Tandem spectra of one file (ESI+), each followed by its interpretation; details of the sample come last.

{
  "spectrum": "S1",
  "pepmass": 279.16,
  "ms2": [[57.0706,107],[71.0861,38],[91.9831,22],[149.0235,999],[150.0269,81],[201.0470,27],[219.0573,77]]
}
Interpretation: Unassigned. Retention 0.3 min.

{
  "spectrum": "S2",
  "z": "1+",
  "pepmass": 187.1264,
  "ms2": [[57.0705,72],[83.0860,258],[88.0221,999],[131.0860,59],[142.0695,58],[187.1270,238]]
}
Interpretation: Fragments with one fitting formula: 83.0860 C6H11+, 57.0705 C4H9+. Retention 0.3 min.

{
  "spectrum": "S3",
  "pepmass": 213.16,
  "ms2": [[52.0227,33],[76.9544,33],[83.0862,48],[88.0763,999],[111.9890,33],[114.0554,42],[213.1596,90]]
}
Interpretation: Fragments with one fitting formula: 88.0763 C4H10NO+. Retention 0.3 min.

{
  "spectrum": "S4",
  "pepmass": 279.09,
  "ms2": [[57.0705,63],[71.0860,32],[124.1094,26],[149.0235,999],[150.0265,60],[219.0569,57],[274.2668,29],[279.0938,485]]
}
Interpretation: Fragments with one fitting formula: 57.0705 C4H9+. Retention 0.3 min.

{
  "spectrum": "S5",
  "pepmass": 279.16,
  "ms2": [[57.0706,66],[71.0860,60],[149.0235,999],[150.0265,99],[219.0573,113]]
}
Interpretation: Fragments with one fitting formula: 71.0860 C5H11+. Retention 0.3 min.

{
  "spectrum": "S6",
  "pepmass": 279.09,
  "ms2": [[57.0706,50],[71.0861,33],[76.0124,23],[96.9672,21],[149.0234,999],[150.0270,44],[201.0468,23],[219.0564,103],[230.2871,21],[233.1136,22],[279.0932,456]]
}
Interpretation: No annotation. Retention 0.3 min.

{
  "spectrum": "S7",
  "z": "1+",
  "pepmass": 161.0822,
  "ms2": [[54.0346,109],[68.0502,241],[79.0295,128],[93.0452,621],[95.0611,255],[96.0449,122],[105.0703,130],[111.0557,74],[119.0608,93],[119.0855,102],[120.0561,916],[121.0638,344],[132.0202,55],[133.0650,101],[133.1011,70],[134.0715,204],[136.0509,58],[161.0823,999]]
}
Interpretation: Fragments with one fitting formula: 134.0715 C7H8N3+, 120.0561 C6H6N3+, 119.0855 C9H11+, 119.0608 C7H7N2+, 105.0703 C8H9+, 96.0449 C5H6NO+, 93.0452 C5H5N2+, 79.0295 C4H3N2+. Retention 0.4 min.

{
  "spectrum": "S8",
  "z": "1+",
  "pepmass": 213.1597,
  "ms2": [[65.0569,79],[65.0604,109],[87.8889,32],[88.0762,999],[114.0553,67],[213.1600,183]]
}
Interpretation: Fragments with one fitting formula: 114.0553 C5H8NO2+, 88.0762 C4H10NO+. Retention 0.4 min.

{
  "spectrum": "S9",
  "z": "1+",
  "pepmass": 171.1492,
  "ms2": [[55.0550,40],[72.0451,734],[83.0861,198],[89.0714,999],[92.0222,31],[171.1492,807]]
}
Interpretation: Fragments with one fitting formula: 89.0714 C3H9N2O+, 83.0861 C6H11+, 72.0451 C3H6NO+. Retention 0.4 min.

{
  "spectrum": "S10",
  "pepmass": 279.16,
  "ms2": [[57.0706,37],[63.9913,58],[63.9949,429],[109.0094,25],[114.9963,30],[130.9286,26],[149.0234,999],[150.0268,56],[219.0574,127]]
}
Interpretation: Not annotated. Retention 0.4 min.

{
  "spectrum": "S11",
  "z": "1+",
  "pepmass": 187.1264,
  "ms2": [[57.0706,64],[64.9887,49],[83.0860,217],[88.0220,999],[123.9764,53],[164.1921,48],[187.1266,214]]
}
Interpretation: Fragments with one fitting formula: 83.0860 C6H11+. Retention 0.4 min.

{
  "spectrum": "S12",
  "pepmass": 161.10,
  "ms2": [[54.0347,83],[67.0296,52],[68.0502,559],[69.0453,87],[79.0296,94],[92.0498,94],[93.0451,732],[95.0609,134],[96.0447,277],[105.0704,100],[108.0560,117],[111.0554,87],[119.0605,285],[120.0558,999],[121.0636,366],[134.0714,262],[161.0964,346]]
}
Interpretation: Unassigned. Retention 0.5 min.

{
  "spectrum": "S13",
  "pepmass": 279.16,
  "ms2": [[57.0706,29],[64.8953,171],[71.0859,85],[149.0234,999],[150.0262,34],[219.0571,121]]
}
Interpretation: Fragments with one fitting formula: 71.0859 C5H11+. Retention 0.5 min.

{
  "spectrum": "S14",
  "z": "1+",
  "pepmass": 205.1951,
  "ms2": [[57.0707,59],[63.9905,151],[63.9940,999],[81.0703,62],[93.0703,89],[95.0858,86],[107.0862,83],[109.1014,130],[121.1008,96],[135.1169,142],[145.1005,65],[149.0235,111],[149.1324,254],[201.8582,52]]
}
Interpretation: Fragments with one fitting formula: 149.1324 C11H17+, 109.1014 C8H13+, 107.0862 C8H11+, 95.0858 C7H11+, 93.0703 C7H9+, 81.0703 C6H9+. Retention 0.5 min.

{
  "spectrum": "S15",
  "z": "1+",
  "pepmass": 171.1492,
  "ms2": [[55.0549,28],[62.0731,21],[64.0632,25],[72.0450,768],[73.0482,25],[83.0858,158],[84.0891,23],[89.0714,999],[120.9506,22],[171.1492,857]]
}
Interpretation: Fragments with one fitting formula: 89.0714 C3H9N2O+, 83.0858 C6H11+, 72.0450 C3H6NO+. Retention 0.5 min.

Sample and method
Species: Euphorbiaceae
Acquired on: Q-Exactive Plus
Preparation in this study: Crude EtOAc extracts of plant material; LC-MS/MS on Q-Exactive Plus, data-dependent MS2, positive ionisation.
Setting: New Caledonia
Material: plant crude extract
Method: Q-Exactive Plus, ddMS2, positive mode
Extract: ethyl acetate
Study: New Caledonian Euphorbiaceae part2
MassIVE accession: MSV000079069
